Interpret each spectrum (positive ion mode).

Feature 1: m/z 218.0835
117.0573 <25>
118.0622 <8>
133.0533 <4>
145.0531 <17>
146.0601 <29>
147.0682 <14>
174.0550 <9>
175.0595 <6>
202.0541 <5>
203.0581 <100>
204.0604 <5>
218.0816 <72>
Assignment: Ion formula probably C12H12NO3+. Estimated probability 0.73. Retention 1.6 min.
Possible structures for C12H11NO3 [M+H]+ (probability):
- 0.05 COc1cc(C)nc2cc3c(cc12)OCO3 (in silico)
- 0.04 4-methoxy-9-methyl-[1,3]dioxolo[4,5-h]isoquinoline, COc1cc2ccnc(C)c2c2c1OCO2
- 0.03 COc1c2c(cc3c(C)nccc13)OCO2 (in silico)
- 0.88 none of these
Annotated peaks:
- 146.0601: C9H8NO+
- 174.0550: C10H8NO2+
- 218.0816: C12H12NO3+ precursor

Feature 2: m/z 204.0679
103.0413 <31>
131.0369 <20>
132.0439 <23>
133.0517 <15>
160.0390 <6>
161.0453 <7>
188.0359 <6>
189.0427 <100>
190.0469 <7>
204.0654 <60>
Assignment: Probably not a sample metabolite as such: calcium adduct ion, CaC10H14NO+. Estimated probability 0.59. Retention 1.7 min.

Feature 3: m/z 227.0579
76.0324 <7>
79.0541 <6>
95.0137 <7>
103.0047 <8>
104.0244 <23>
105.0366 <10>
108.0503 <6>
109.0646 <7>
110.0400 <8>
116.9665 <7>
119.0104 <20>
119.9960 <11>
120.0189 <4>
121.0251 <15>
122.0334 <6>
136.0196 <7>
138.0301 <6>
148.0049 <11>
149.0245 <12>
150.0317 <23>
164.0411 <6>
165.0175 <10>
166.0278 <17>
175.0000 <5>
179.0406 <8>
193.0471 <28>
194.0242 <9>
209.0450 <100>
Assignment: Ion formula probably C10H11O6+. Estimated probability 0.66. Retention 2.0 min.
Possible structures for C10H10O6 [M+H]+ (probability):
- 0.07 3,4-Dimethoxyphthalic acid, COc1ccc(C(=O)O)c(C(=O)O)c1OC
- 0.04 4,5-Dimethoxyphthalic acid, COc1cc(C(=O)O)c(C(=O)O)cc1OC
- 0.03 3,6,7-trihydroxy-5-methoxy-4-methyl-3H-2-benzofuran-1-one, COc1c(C)c2c(c(O)c1O)C(=O)OC2O
- 0.86 none of these
Annotated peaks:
- 79.0541: C6H7+
- 95.0137: C5H3O2+
- 109.0646: C7H9O+
- 149.0245: C8H5O3+
- 165.0175: C8H5O4+
- 209.0450: C10H9O5+

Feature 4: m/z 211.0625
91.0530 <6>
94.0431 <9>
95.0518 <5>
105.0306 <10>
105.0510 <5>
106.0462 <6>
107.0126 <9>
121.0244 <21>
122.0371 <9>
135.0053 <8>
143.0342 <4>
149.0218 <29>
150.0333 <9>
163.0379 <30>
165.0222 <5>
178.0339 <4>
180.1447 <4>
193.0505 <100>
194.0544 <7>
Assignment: Ion formula probably C10H11O5+. This scan alone may not settle the call. Estimated probability 0.60. Retention 2.0 min.
Annotated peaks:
- 91.0530: C7H7+
- 143.0342: C6H7O4+
- 149.0218: C8H5O3+
- 163.0379: C9H7O3+
- 193.0505: C10H9O4+

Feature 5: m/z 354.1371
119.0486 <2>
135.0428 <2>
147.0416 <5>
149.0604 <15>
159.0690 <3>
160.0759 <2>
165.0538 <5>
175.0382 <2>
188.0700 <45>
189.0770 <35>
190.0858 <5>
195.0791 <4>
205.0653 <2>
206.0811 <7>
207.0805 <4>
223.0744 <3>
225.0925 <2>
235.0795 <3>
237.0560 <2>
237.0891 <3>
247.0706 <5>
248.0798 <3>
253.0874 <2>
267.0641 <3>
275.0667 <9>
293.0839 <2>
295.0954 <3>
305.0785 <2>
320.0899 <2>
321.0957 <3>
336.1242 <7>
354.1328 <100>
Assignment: Probably not a sample metabolite as such: calcium adduct ion, CaC17H22N4O2+. Estimated probability 0.62. Retention 2.2 min.

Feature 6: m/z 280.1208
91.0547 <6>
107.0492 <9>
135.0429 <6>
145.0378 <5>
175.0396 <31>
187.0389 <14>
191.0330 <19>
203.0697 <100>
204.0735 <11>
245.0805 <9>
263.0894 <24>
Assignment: Tentatively Khellactone, CC1(C)Oc2ccc3ccc(=O)oc3c2C(O)C1O (C14H14O5, [M+NH4]+). Estimated probability 0.56. Retention 2.4 min.
Possible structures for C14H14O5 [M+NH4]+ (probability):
- 0.56 Khellactone, CC1(C)Oc2ccc3ccc(=O)oc3c2C(O)C1O
- 0.44 none of these
Annotated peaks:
- 91.0547: C7H7+
- 107.0492: C7H7O+
- 135.0429: C8H7O2+
- 175.0396: C10H7O3+
- 187.0389: C11H7O3+
- 191.0330: C10H7O4+
- 203.0697: C12H11O3+
- 245.0805: C14H13O4+
- 263.0894: C14H15O5+

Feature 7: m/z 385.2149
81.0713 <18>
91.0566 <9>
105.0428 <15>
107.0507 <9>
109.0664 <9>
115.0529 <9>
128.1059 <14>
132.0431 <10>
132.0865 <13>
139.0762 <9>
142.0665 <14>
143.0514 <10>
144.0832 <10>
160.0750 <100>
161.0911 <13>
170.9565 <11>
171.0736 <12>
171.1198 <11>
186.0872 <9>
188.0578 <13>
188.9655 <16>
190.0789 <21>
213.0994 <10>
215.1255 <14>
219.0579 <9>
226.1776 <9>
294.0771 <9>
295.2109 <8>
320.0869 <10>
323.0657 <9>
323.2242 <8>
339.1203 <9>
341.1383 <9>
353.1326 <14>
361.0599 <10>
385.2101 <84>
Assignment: Ion formula probably C22H29N2O4+. This scan alone may not settle the call. Estimated probability 0.66. Retention 2.5 min.
Annotated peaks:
- 81.0713: C6H9+
- 107.0507: C7H7O+
- 109.0664: C7H9O+
- 115.0529: C9H7+
- 128.1059: C7H14NO+
- 132.0431: C8H6NO+
- 139.0762: C8H11O2+
- 142.0665: C10H8N+
- 160.0750: C10H10NO+
- 161.0911: C6H13N2O3+
- 215.1255: C11H19O4+
- 226.1776: C13H24NO2+
- 385.2101: C22H29N2O4+ precursor

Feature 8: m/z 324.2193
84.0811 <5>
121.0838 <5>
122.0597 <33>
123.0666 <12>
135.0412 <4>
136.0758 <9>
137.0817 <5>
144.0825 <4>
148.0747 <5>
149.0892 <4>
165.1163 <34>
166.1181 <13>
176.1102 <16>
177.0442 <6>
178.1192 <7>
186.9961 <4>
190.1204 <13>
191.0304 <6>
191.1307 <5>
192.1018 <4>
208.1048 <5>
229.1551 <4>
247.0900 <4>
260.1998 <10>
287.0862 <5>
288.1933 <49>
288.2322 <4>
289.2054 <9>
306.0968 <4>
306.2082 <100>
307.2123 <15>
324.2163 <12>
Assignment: Ion formula probably C18H30NO4+. Estimated probability 0.62. Retention 2.5 min.
Annotated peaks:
- 84.0811: C5H10N+
- 122.0597: C7H8NO+
- 123.0666: C4H11O4+
- 136.0758: C8H10NO+
- 137.0817: C5H13O4+
- 144.0825: C10H10N+
- 148.0747: C9H10NO+
- 192.1018: C11H14NO2+
- 260.1998: C17H26NO+
- 288.1933: C18H26NO2+
- 306.2082: C18H28NO3+
- 324.2163: C18H30NO4+ precursor

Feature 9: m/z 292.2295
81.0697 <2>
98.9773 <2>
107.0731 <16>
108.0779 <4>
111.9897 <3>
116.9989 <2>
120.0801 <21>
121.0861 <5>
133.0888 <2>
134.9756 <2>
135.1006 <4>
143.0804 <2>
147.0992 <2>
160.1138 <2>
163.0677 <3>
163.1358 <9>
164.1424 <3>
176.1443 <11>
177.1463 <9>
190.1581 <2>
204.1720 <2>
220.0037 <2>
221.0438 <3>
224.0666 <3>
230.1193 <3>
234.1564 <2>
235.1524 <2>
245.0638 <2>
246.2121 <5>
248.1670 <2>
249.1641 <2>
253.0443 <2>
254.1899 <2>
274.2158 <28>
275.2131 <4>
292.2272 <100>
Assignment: Ion formula probably C18H30NO2+. Estimated probability 0.80. Retention 2.6 min.
Annotated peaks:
- 81.0697: C6H9+
- 120.0801: C8H10N+
- 160.1138: C11H14N+
- 164.1424: C11H18N+
- 176.1443: C12H18N+
- 190.1581: C13H20N+
- 248.1670: C15H22NO2+
- 274.2158: C18H28NO+
- 292.2272: C18H30NO2+ precursor

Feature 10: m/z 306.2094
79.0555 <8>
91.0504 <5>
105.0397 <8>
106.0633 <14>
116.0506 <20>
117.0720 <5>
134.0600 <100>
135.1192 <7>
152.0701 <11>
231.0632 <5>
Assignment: C18H28NO3+; most likely C18H27NO3 as [M+H]+. No structure assigned. Estimated probability 0.71. Retention 3.7 min.
Possible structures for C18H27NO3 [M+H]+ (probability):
- 0.39 (2,6-dimethyl-8-oxooctan-2-yl) 2-(methylamino)benzoate, CNc1ccccc1C(=O)OC(C)(C)CCCC(C)CC=O
- 0.61 none of these
Annotated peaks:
- 79.0555: C6H7+
- 106.0633: C7H8N+
- 116.0506: C8H6N+
- 134.0600: C8H8NO+
- 152.0701: C8H10NO2+

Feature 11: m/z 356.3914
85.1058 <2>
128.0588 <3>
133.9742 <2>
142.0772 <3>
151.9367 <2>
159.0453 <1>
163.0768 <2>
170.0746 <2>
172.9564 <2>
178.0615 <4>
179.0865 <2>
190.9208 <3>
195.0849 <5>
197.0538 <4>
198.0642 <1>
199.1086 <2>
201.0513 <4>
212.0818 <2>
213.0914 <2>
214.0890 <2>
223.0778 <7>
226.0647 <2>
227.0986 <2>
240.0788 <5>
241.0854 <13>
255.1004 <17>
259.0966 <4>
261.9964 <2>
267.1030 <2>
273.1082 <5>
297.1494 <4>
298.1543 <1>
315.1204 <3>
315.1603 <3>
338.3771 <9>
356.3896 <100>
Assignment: Ion formula probably C23H50NO+. This scan alone may not settle the call. Retention 5.1 min.

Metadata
Instrument: Maxis II HD Bruker q-TOF
Preparation in this study: Pooled pure compounds per plate column, analysed by LC-ESI-MS/MS on a Maxis II HD Bruker q-TOF in positive mode with one LC method.
Sample: run type: standard; material: 9,10-dihydroxy-8,8-dimethyl-9,10-dihydropyrano[2,3-f]chromen-2-one
Study: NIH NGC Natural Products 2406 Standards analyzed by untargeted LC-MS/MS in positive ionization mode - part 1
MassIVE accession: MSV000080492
